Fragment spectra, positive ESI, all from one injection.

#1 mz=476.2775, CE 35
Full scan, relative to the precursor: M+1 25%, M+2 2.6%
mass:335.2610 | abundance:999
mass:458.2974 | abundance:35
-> Ion formula probably C23H43NO7P+. This scan alone may not settle the call. Estimated probability 0.75. Retention 2279 s.
Peaks:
- m/z 335.2610 C21H35O3+

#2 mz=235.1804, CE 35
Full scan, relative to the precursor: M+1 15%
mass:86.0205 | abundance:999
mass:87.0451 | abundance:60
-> Ion formula probably C14H23N2O+. Much of the strong signal is not assigned to this ion. Retention 2374 s.

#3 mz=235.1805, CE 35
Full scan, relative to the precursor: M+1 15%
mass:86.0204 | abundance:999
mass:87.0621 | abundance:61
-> Ion formula probably C14H23N2O+. Much of the strong signal is not assigned to this ion. Retention 2372 s.

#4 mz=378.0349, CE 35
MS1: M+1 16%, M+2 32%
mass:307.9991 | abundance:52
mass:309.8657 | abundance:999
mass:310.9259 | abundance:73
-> Reads as inorganic or metal-containing ion. This scan alone may not settle the call. Estimated probability 0.78. Retention 2284 s.

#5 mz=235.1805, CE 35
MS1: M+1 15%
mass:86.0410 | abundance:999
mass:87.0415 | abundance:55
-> Ion formula probably C14H23N2O+. Much of the strong signal is not assigned to this ion. Retention 2354 s.

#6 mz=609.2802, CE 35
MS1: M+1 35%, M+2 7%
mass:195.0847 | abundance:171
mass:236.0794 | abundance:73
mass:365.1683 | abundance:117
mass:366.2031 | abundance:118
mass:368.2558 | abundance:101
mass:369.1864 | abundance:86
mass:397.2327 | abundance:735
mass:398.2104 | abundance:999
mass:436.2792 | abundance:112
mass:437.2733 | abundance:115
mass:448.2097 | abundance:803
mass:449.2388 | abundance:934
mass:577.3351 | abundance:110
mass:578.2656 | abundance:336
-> Tentatively Reserpine, COC(=O)C1C2CC3c4[nH]c5cc(OC)ccc5c4CCN3CC2CC(OC(=O)c2cc(OC)c(OC)c(OC)c2)C1OC (C33H40N2O9, [M+H]+). This scan alone may not settle the call. Estimated probability 0.58. Retention 2382 s.
Peaks:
- m/z 195.0847 C7H15O6+
- m/z 397.2327 C20H33N2O6+
- m/z 398.2104 C27H28NO2+
- m/z 448.2097 C27H30NO5+
Structure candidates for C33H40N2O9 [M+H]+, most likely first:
- Reserpine, COC(=O)C1C2CC3c4[nH]c5cc(OC)ccc5c4CCN3CC2CC(OC(=O)c2cc(OC)c(OC)c(OC)c2)C1OC, p=58%
- Methoserpidine, COC(=O)C1C2CC3c4[nH]c5ccc(OC)cc5c4CCN3CC2CC(OC(=O)c2cc(OC)c(OC)c(OC)c2)C1OC, p=11%
- other, p=31%

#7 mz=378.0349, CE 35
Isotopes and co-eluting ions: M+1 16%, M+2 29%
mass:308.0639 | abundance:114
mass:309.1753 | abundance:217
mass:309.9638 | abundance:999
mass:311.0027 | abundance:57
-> Reads as inorganic or metal-containing ion. This scan alone may not settle the call. Estimated probability 0.78. Retention 2346 s.

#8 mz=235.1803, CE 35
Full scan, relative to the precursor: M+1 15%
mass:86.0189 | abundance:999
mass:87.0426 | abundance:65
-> Ion formula probably C14H23N2O+. Much of the strong signal is not assigned to this ion. Retention 2346 s.

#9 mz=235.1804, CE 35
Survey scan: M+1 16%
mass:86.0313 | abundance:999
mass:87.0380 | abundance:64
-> Ion formula probably C14H23N2O+. Much of the strong signal is not assigned to this ion. Retention 2305 s.

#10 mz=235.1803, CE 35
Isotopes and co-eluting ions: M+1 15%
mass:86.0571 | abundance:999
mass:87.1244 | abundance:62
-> Ion formula probably C14H23N2O+. Much of the strong signal is not assigned to this ion. Retention 2320 s.

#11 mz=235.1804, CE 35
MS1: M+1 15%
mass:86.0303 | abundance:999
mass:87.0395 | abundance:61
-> Ion formula probably C14H23N2O+. Much of the strong signal is not assigned to this ion. Retention 2329 s.

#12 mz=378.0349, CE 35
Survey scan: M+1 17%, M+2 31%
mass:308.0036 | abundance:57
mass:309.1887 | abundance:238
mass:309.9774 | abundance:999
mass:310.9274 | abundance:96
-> Reads as inorganic or metal-containing ion. This scan alone may not settle the call. Estimated probability 0.78. Retention 2325 s.

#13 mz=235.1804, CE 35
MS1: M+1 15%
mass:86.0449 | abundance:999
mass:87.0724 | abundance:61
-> Ion formula probably C14H23N2O+. Much of the strong signal is not assigned to this ion. Retention 2331 s.

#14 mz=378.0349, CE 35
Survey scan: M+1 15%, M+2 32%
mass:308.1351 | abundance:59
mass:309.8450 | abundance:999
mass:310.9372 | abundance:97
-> Reads as inorganic or metal-containing ion. This scan alone may not settle the call. Estimated probability 0.78. Retention 2351 s.

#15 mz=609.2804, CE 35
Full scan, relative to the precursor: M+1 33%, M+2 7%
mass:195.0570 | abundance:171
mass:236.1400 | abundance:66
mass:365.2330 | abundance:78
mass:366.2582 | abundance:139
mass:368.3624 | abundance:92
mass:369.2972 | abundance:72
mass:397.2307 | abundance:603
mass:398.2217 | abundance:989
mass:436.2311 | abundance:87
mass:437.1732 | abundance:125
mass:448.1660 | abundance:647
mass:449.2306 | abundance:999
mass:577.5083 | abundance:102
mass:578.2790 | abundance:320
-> Tentatively Reserpine, COC(=O)C1C2CC3c4[nH]c5cc(OC)ccc5c4CCN3CC2CC(OC(=O)c2cc(OC)c(OC)c(OC)c2)C1OC (C33H40N2O9, [M+H]+). This scan alone may not settle the call. Estimated probability 0.52. Retention 2304 s.
Peaks:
- m/z 195.0570 C12H7N2O+
- m/z 365.2330 C21H33O5+
- m/z 437.1732 C24H25N2O6+
Structure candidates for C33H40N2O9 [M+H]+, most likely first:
- Reserpine, COC(=O)C1C2CC3c4[nH]c5cc(OC)ccc5c4CCN3CC2CC(OC(=O)c2cc(OC)c(OC)c(OC)c2)C1OC, p=52%
- Methoserpidine, COC(=O)C1C2CC3c4[nH]c5ccc(OC)cc5c4CCN3CC2CC(OC(=O)c2cc(OC)c(OC)c(OC)c2)C1OC, p=18%
- other, p=30%

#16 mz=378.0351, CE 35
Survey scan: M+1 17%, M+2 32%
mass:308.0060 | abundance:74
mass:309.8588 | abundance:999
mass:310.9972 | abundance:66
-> Reads as inorganic or metal-containing ion. This scan alone may not settle the call. Estimated probability 0.78. Retention 2379 s.

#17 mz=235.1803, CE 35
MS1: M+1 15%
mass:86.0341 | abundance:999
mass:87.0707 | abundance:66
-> Ion formula probably C14H23N2O+. Much of the strong signal is not assigned to this ion. Retention 2348 s.

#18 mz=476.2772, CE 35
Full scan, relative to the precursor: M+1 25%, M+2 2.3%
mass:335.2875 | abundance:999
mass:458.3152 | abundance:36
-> Ion formula probably C23H43NO7P+. This scan alone may not settle the call. Estimated probability 0.70. Retention 2272 s.

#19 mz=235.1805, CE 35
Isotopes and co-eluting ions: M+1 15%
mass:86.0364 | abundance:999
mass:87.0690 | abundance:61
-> Ion formula probably C14H23N2O+. Much of the strong signal is not assigned to this ion. Retention 2378 s.

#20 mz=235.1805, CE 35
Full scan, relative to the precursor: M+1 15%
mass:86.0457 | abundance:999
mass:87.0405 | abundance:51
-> Ion formula probably C14H23N2O+. Much of the strong signal is not assigned to this ion. Retention 2357 s.

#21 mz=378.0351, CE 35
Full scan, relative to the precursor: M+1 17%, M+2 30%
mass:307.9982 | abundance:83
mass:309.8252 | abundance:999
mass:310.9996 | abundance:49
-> Reads as inorganic or metal-containing ion. This scan alone may not settle the call. Estimated probability 0.78. Retention 2361 s.

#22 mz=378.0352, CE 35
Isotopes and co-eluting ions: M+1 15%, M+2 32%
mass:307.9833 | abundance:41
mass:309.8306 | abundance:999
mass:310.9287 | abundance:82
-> Reads as inorganic or metal-containing ion. This scan alone may not settle the call. Estimated probability 0.78. Retention 2280 s.

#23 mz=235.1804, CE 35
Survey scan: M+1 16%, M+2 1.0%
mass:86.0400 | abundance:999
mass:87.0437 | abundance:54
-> Ion formula probably C14H23N2O+. Much of the strong signal is not assigned to this ion. Retention 2325 s.

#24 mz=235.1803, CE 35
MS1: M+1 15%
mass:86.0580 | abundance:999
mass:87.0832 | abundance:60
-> Ion formula probably C14H23N2O+. Much of the strong signal is not assigned to this ion. Retention 2363 s.

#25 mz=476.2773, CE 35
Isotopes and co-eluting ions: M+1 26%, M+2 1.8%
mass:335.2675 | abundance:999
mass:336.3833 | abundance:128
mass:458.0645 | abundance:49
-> Ion formula probably C23H43NO7P+. This scan alone may not settle the call. Retention 2273 s.

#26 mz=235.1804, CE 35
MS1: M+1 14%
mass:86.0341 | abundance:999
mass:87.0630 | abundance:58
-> Ion formula probably C14H23N2O+. Much of the strong signal is not assigned to this ion. Retention 2310 s.

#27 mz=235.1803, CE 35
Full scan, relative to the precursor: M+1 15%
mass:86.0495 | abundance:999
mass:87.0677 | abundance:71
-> Ion formula probably C14H23N2O+. Much of the strong signal is not assigned to this ion. Retention 2294 s.

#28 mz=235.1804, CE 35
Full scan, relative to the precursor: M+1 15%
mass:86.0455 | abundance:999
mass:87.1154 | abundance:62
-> Ion formula probably C14H23N2O+. Much of the strong signal is not assigned to this ion. Retention 2324 s.

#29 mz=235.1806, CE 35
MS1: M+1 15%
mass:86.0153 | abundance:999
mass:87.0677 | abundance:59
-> Ion formula probably C14H23N2O+. Estimated probability 0.66. Retention 2279 s.

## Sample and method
Listed for the study as a whole: Jatropha curcas, blank sample
MS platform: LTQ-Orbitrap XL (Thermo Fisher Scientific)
Sample metadata: organism: Jatropha curcas; dev stage: stage 4; isolate: KDRI2022_SE15_JC0004
Dataset: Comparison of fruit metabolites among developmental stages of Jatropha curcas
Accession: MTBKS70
